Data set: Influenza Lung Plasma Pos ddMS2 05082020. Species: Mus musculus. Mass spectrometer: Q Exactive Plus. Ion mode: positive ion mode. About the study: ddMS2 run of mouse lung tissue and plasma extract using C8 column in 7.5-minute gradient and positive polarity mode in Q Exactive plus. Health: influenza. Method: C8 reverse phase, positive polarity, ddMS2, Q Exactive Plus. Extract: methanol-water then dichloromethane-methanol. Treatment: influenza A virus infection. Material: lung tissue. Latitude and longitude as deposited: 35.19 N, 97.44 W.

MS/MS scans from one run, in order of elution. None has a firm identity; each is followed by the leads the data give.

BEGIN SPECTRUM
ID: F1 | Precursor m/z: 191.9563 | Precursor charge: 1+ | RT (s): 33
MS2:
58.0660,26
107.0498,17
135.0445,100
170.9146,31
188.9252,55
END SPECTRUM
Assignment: Formula: undetermined. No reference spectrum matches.

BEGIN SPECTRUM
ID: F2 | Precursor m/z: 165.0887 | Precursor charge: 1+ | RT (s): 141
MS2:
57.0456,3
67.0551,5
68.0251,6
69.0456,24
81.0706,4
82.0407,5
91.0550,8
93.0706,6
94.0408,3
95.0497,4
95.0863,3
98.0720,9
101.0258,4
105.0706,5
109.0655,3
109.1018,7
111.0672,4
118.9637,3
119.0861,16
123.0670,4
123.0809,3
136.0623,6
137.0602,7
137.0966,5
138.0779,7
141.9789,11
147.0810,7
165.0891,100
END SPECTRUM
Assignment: Best ion formula, uncertain: C6H9N6+. This spectrum alone may not be enough to confirm it.

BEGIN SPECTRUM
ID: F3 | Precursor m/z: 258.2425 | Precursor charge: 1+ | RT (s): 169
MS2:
55.0552,9 = C4H7+
57.0708,100 = C4H9+
58.0661,26 = C3H8N+
62.0610,37 = C2H8NO+
71.0864,80 = C5H11+
72.0816,4 = C4H10N+
76.0765,17 = C3H10NO+
83.0864,5 = C6H11+
85.1019,6 = C6H13+
95.0862,6 = C7H11+
98.0607,5 = C5H8NO+
100.0764,63 = C5H10NO+
101.0604,13 = C5H9O2+
104.1077,5 = C5H14NO+
111.0448,13
126.0557,5
128.0712,83
129.0552,14
159.0812,5
173.0966,5
187.1124,21
197.0627,4
201.1279,11
226.1809,8
240.2690,14
241.2169,26 = C15H29O2+ (loss of NH3)
243.1750,11
258.2456,11 = C15H32NO2+ (precursor)
END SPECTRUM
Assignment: [M+H]+ of C15H31NO2; a weak lead is NAE 13:0, CCCCCCCCCCCCC(=O)NCCO or something close to it. Confidence 0.55.
Structure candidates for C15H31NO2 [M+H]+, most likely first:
- NAE 13:0, CCCCCCCCCCCCC(=O)NCCO (0.55)
- none of these (0.45)

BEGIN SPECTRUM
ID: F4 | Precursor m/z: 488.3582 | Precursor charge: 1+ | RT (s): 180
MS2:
57.0708,85 = C4H9+ (*C(C)(C)C)
87.0448,8 = C4H7O2+
89.0604,100
91.0550,8 = C7H7+
93.0707,14 = C7H9+
119.0496,5 = C8H7O+
119.0861,5 = C9H11+
121.0653,67 = C8H9O+
133.0864,52
135.0810,4 = C9H11O+
147.0808,16 = C10H11O+
150.0681,7
165.0915,28 = C10H13O2+
177.1130,19
184.0740,6
209.1179,11 = C12H17O3+
233.1906,23 = C16H25O+ (*CCOc1ccc(C(C)(C)CC(C)(C)C)cc1)
271.1545,6 = C14H23O5+
277.2168,30
321.2430,8
359.2071,96 = C18H31O7+ (*c1ccc(OCCOCCOCCOCCOCCOCCO)cc1)
471.3329,79 = C26H47O7+ (loss of NH3)
488.3599,10 = C26H50NO7+ (precursor)
END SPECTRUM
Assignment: [M+NH4]+ of C26H46O7, probably CC(C)(C)CC(C)(C)c1ccc(OCCOCCOCCOCCOCCOCCO)cc1. Likely class: Benzene and substituted derivatives. Confidence 0.78.
Structure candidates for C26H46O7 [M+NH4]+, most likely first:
- CC(C)(C)CC(C)(C)c1ccc(OCCOCCOCCOCCOCCOCCO)cc1 (0.78)
- none of these (0.22)

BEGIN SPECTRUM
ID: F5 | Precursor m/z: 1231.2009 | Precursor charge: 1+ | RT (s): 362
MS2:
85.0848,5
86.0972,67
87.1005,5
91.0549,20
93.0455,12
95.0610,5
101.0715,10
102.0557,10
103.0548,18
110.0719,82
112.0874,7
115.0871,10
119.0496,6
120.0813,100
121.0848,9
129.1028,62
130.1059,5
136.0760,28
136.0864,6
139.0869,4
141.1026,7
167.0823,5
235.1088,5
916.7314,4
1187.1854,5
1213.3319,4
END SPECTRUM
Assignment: Small ions: 120.0813 C8H10N+, 115.0871 C5H11N2O+, 112.0874 C5H10N3+, 110.0719 C5H8N3+, 103.0548 C8H7+, 102.0557 C4H8NO2+, 101.0715 C4H9N2O+, 93.0455 C5H5N2+, 91.0549 C7H7+, 86.0972 C5H12N+. Often a marker: 120.0813 (phenylalanine immonium), 110.0719 (histidine immonium), 91.0549 (benzyl or tropylium); isomers are possible. Formula: undetermined. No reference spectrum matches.
